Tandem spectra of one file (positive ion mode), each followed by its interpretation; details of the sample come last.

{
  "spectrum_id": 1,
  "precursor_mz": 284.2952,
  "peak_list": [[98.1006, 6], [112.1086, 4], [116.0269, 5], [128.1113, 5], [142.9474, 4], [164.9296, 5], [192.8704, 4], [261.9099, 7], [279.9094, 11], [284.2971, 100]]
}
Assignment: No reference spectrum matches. No formula scored well. It comes off at 502 s.

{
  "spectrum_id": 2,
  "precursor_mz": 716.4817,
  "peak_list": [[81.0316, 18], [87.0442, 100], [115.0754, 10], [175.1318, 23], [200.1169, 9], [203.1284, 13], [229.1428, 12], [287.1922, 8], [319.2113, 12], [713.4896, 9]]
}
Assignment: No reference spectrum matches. No formula scored well. Low-mass fragments fit 115.0754 C6H11O2+, 87.0442 C4H7O2+. It comes off at 515 s.

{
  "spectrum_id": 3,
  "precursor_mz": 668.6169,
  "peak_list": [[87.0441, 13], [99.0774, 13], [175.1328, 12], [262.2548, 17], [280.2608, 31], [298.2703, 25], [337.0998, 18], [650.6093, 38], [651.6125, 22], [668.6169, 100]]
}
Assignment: Probably Cer 41:1;O4, C41H81NO5, as [M+H]+. It comes off at 530 s.

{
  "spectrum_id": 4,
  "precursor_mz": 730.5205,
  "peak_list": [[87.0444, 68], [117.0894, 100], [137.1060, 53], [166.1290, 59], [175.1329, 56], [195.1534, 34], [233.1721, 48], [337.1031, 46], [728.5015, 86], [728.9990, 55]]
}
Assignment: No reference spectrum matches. No formula scored well. Low-mass fragments fit 87.0444 C4H7O2+. It comes off at 509 s.

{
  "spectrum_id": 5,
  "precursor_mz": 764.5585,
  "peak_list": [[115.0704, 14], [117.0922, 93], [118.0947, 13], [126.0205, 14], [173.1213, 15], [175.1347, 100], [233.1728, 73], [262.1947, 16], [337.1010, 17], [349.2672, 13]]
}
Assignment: Tentative composition C44H79NO7P+. A better scan would help confirm this. It comes off at 513 s.

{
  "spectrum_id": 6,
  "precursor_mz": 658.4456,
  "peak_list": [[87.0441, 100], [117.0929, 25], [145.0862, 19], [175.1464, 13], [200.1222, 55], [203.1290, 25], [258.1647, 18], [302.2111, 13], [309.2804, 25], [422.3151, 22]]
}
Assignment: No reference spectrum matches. No formula scored well. Low-mass fragments fit 145.0862 C7H13O3+, 87.0441 C4H7O2+. It comes off at 497 s.

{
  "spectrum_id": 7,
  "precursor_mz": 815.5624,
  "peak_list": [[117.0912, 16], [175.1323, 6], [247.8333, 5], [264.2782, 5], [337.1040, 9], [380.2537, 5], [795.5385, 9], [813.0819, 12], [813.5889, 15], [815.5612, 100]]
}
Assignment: Tentative composition C42H82NNaO10P+. What was isolated is the M+1 isotope of that ion. It comes off at 520 s.

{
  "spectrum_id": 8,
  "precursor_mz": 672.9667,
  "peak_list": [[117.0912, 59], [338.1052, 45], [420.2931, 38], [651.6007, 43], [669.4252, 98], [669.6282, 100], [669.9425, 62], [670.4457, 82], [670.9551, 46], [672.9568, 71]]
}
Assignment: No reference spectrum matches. No formula scored well. Low-mass fragments fit 117.0912 C6H13O2+. It comes off at 529 s.

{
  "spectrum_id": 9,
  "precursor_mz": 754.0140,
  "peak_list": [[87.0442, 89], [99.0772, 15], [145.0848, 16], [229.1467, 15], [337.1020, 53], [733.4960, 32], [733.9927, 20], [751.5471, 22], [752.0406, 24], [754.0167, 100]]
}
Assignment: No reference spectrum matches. No formula scored well. Low-mass fragments fit 87.0442 C4H7O2+. It comes off at 523 s.

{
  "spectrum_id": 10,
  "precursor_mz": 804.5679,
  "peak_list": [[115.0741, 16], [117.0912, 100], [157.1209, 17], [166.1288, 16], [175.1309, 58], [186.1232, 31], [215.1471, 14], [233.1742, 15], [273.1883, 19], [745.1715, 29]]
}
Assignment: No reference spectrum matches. No formula scored well. Low-mass fragments fit 117.0912 C6H13O2+. It comes off at 528 s.

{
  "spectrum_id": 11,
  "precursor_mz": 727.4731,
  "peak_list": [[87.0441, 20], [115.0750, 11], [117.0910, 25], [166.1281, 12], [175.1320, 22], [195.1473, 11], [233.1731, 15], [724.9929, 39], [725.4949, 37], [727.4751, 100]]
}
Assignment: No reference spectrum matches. No formula scored well. Low-mass fragments fit 117.0910 C6H13O2+, 87.0441 C4H7O2+. It comes off at 514 s.

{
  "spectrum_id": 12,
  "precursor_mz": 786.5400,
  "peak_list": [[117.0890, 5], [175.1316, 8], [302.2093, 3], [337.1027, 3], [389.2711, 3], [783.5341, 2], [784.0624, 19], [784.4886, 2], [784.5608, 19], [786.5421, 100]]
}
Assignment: Tentative composition C46H77NO7P+. A better scan would help confirm this. It comes off at 511 s.

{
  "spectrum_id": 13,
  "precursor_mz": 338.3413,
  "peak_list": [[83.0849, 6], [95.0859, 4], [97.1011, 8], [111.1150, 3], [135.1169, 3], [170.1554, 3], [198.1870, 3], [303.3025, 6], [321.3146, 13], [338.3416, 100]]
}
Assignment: A weak lead: FA 22:1 amide, C22H43NO, [M+H]+. (p = 0.50). It comes off at 500 s.
Peak assignments: 338.3416: C22H44NO+ precursor; 321.3146: C22H41O+; 303.3025: C22H39+; 135.1169: C10H15+; 97.1011: C7H13+; 95.0859: C7H11+; 83.0849: C6H11+

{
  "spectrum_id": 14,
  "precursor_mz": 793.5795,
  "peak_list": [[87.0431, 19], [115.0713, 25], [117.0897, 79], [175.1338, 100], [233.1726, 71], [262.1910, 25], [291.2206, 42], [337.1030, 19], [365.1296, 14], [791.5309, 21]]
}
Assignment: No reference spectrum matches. No formula scored well. Low-mass fragments fit 87.0431 C4H7O2+. It comes off at 525 s.

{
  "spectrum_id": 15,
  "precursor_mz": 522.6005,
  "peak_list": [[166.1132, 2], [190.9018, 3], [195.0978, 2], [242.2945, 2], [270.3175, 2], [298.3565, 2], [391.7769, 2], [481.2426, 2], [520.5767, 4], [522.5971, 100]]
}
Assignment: Tentative composition C36H76N+. A better scan would help confirm this. It comes off at 494 s.

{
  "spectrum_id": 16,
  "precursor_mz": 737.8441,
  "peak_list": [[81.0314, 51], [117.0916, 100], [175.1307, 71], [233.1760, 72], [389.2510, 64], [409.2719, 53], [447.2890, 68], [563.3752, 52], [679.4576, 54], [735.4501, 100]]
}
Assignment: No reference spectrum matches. No formula scored well. Low-mass fragments fit 117.0916 C6H13O2+. It comes off at 519 s.

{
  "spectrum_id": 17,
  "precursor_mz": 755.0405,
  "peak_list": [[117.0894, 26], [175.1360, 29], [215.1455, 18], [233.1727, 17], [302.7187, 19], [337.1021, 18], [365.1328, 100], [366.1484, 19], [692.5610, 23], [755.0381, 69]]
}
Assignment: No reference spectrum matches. No formula scored well. It comes off at 501 s.

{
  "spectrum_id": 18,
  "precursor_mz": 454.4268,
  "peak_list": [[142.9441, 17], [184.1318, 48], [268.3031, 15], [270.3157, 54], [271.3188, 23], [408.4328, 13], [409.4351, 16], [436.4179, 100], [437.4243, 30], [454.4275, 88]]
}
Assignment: Tentative composition C28H56NO3+. It comes off at 498 s.

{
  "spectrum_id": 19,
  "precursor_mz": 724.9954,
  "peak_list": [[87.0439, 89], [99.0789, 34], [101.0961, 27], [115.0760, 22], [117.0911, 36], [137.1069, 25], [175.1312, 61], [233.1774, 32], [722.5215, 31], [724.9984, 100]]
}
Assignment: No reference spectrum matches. No formula scored well. Low-mass fragments fit 137.1069 C8H13N2+, 117.0911 C6H13O2+, 115.0760 C6H11O2+, 101.0961 C6H13O+, 87.0439 C4H7O2+. It comes off at 517 s.

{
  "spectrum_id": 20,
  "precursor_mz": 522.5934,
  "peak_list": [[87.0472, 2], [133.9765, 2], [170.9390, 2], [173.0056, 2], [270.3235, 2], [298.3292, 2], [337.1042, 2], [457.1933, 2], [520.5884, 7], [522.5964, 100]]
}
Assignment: Tentative composition C36H76N+. A better scan would help confirm this. It comes off at 494 s.

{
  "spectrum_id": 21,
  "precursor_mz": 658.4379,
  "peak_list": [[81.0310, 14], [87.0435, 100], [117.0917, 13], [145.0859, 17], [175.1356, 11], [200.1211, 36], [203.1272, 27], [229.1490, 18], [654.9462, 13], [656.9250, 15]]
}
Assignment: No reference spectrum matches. No formula scored well. Low-mass fragments fit 145.0859 C7H13O3+, 117.0917 C6H13O2+, 87.0435 C4H7O2+. It comes off at 498 s.

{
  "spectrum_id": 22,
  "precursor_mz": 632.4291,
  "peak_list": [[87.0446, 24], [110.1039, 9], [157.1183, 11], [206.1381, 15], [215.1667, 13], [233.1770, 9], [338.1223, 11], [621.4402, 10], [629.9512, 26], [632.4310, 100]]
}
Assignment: Tentative composition C33H63NO8P+. A better scan would help confirm this. It comes off at 504 s.

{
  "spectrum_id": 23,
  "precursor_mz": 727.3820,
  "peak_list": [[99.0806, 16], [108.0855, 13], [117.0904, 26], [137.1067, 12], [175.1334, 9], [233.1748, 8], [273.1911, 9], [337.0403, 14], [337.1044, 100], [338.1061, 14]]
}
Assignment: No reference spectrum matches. No formula scored well. Low-mass fragments fit 137.1067 C8H13N2+, 99.0806 C6H11O+. It comes off at 500 s.

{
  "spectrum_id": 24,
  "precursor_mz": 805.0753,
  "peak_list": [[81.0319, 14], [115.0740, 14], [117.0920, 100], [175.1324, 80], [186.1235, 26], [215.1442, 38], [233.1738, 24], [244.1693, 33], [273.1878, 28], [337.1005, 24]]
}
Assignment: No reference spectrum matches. No formula scored well. It comes off at 522 s.

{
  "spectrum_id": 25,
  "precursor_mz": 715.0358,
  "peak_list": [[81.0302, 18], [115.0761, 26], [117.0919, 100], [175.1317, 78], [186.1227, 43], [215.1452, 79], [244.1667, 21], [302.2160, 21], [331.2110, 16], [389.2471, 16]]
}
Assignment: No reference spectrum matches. No formula scored well. Low-mass fragments fit 115.0761 C6H11O2+. It comes off at 494 s.

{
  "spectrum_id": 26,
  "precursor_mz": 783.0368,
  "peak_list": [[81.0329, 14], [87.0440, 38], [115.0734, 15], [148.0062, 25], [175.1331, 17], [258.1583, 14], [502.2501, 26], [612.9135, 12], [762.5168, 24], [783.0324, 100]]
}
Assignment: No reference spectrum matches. No formula scored well. Low-mass fragments fit 87.0440 C4H7O2+. It comes off at 531 s.

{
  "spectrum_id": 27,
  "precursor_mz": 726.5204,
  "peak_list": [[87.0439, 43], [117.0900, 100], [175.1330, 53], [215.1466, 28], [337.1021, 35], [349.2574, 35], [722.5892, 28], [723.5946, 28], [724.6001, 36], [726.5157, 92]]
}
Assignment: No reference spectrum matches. No formula scored well. Low-mass fragments fit 87.0439 C4H7O2+. It comes off at 493 s.

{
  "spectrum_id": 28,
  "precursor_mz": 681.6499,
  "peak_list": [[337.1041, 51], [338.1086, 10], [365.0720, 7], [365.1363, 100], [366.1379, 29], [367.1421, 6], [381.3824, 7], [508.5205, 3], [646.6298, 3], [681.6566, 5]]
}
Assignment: Tentative composition C42H85N2O4+. Some main peaks are unassigned, so the spectrum may be mixed. It comes off at 493 s.

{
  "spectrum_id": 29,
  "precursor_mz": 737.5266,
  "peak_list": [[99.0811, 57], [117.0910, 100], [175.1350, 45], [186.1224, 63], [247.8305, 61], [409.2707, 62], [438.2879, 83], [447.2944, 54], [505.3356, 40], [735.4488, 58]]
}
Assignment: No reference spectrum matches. No formula scored well. Low-mass fragments fit 117.0910 C6H13O2+, 99.0811 C6H11O+. It comes off at 516 s.

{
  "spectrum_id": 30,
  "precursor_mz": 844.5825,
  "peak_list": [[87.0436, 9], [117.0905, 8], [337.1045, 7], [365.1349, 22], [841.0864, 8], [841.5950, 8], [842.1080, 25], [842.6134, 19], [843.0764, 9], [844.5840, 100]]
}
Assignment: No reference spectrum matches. No formula scored well. Low-mass fragments fit 87.0436 C4H7O2+. It comes off at 531 s.

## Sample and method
Mass spectrometer: maXis
Run type: blank
Title: Danone fermentation study
